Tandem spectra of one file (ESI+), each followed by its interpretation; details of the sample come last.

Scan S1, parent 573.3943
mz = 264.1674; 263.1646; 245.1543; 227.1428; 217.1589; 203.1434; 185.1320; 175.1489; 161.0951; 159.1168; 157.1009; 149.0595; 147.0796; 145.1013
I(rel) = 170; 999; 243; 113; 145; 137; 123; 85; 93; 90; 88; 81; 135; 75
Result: Ion formula probably C38H53O4+. tR 363 s.

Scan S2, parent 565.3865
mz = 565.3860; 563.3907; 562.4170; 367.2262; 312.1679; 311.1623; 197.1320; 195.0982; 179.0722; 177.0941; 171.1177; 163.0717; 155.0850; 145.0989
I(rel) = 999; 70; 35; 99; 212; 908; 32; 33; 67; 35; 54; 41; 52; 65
label = C34H54NaO5+ (precursor); -; -; C24H31O3+; -; C20H23O3+; -; -; -; -; -; C8H12NaO2+; C12H11+; -
Result: Ion formula probably C34H54NaO5+. This ion alone may not settle the call. Estimated probability 0.64. tR 350 s.

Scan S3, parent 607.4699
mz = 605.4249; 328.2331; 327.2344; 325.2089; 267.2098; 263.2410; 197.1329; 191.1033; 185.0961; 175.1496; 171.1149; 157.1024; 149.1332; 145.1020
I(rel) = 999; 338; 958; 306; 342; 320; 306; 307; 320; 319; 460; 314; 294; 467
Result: Ion formula probably C38H64NaO4+. tR 356 s.

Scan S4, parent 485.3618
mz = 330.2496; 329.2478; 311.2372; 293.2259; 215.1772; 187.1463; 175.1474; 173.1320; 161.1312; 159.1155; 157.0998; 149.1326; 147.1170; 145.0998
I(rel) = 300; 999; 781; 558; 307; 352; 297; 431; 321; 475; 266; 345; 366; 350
label = -; -; -; C22H29+; -; -; C13H19+; C13H17+; C12H17+; C12H15+; -; C11H17+; C11H15+; -
Result: Ion formula probably C31H49O4+. Likely class: Fatty Acyls. Estimated probability 0.88. tR 340 s.

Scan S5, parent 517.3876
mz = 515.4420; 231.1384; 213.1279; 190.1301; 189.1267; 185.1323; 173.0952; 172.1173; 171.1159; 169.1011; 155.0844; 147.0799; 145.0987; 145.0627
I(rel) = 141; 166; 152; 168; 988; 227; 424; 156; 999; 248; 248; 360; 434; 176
label = -; -; -; -; C13H17O+; C14H17+; C12H13O+; -; C13H15+; C13H13+; C12H11+; C10H11O+; -; -
Result: Ion formula probably C32H53O5+. Estimated probability 0.64. tR 344 s.

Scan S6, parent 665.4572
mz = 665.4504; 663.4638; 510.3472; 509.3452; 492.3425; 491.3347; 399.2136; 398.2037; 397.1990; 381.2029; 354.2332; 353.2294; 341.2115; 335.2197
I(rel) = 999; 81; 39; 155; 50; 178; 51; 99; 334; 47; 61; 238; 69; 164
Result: Not annotated. tR 358 s.

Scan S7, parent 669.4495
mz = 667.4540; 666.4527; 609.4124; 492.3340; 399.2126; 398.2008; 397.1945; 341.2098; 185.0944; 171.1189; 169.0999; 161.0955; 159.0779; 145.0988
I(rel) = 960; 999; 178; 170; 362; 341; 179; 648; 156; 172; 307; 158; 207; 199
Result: Fragments with one fitting formula: 169.0999 C13H13+. tR 358 s.

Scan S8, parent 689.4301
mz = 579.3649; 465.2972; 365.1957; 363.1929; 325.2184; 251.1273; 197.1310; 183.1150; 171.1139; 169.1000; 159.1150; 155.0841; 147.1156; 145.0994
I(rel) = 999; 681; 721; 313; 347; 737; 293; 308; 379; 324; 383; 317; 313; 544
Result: Fragments with one fitting formula: 169.1000 C13H13+, 155.0841 C12H11+, 147.1156 C11H15+. tR 359 s.

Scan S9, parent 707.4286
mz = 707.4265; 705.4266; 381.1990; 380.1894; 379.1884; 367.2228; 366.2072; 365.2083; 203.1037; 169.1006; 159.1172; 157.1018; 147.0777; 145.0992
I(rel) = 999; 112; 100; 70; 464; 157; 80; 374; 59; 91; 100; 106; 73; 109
label = C44H60NaO6+ (precursor); -; -; -; C24H27O4+; C22H32NaO3+; -; -; C11H16NaO2+; C13H13+; -; -; C8H12NaO+; -
Result: Ion formula probably C44H60NaO6+. Likely class: Prenol lipids. Estimated probability 0.80. tR 334 s.

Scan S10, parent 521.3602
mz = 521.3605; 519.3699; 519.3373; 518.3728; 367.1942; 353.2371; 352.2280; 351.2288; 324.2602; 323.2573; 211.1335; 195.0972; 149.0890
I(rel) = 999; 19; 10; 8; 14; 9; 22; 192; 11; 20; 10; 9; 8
label = C32H50NaO4+ (precursor); -; -; -; -; -; -; -; -; C20H35O3+; -; -; -
Result: A weak lead: FA 22:6 ester of 3-hydroxydecanoic acid, C32H50O4, [M+Na]+. This ion alone may not settle the call. Estimated probability 0.62. tR 354 s.

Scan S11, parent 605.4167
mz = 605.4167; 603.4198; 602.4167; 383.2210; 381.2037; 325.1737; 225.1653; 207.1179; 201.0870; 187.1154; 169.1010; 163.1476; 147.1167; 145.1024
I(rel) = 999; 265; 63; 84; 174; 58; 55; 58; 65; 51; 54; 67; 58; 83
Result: Fragments with one fitting formula: 169.1010 C13H13+, 163.1476 C12H19+, 147.1167 C11H15+. tR 345 s.

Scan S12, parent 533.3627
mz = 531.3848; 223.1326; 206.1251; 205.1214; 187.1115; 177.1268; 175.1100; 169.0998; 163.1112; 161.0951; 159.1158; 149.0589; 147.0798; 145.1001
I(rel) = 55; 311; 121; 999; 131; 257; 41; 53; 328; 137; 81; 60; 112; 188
label = -; C13H19O3+; -; C13H17O2+; C13H15O+; C12H17O+; C12H15O+; C13H13+; C11H15O+; C11H13O+; C12H15+; C9H9O2+; C10H11O+; -
Result: Ion formula probably C35H49O4+. Estimated probability 0.83. tR 346 s.

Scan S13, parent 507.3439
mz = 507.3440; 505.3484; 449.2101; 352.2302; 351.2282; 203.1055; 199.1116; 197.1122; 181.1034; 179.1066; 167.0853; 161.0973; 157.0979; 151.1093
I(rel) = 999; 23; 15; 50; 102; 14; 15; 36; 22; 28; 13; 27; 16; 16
label = C31H48NaO4+ (precursor); -; -; -; C22H32NaO2+; C13H15O2+; C14H15O+; -; -; C11H15O2+; C13H11+; -; -; C8H16NaO+
Result: Tentatively CCC=CCC=CCC=CCC=CCC=CCC=CCCC(=O)OC(CCCCCC)CC(=O)O or a related isomer (C31H48O4, [M+Na]+). Likely class: Fatty Acyls. This ion alone may not settle the call. Estimated probability 0.65. tR 340 s.

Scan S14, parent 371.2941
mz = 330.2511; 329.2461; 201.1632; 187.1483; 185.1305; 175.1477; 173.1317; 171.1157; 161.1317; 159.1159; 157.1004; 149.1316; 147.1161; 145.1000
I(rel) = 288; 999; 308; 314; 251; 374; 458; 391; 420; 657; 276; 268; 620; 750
label = -; C22H33O2+ (C3H6 lost); C15H21+; -; -; C13H19+; C13H17+; C13H15+; C12H17+; C12H15+; -; C11H17+; C11H15+; -
Result: Likely the lipid FA 22:6 ester of isopropanol (C25H38O2, [M+H]+). Estimated probability 0.82. tR 342 s.

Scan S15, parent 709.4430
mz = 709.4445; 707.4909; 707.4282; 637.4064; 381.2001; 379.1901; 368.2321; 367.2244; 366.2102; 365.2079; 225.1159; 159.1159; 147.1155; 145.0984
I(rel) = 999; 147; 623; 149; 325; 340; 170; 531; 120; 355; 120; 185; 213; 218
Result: Fragments with one fitting formula: 159.1159 C12H15+, 147.1155 C11H15+. tR 341 s.

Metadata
Acquired on: maXis
Material: synthetic acyl ester mixture with fatty acid C22:6
Method: LC-MS/MS, maXis Q-ToF, positive mode
Run type: standard
Dataset: Synthetic mixtures of acyl esters
Keywords: acyl esters, lipid
MassIVE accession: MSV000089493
